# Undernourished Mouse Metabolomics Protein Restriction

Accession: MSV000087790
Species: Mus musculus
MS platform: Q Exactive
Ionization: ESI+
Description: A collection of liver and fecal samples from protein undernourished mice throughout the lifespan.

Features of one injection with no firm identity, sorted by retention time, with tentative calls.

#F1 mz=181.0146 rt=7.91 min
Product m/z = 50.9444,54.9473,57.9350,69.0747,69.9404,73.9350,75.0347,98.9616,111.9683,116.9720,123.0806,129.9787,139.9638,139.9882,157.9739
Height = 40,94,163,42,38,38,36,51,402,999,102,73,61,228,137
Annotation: Reads as inorganic or metal-containing ion. Estimated probability 0.80.

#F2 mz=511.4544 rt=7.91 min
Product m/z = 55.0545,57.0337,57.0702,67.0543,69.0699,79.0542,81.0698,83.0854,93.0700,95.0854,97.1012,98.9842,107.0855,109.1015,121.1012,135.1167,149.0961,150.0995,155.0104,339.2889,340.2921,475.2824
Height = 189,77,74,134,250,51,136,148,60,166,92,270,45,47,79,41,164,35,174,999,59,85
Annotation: By mass alone: 121.1012 C9H13+, 97.1012 C7H13+, 95.0854 C7H11+, 93.0700 C7H9+, 83.0854 C6H11+, 81.0698 C6H9+, 79.0542 C6H7+, 69.0699 C5H9+, 67.0543 C5H7+, 57.0702 C4H9+, 57.0337 C3H5O+, 55.0545 C4H7+.

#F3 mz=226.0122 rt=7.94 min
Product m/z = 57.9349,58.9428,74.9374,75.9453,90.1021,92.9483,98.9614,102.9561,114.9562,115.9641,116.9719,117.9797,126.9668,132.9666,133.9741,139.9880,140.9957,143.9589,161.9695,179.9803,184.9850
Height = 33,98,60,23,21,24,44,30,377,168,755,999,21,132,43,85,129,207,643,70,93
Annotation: Reads as inorganic or metal-containing ion. Estimated probability 0.80.
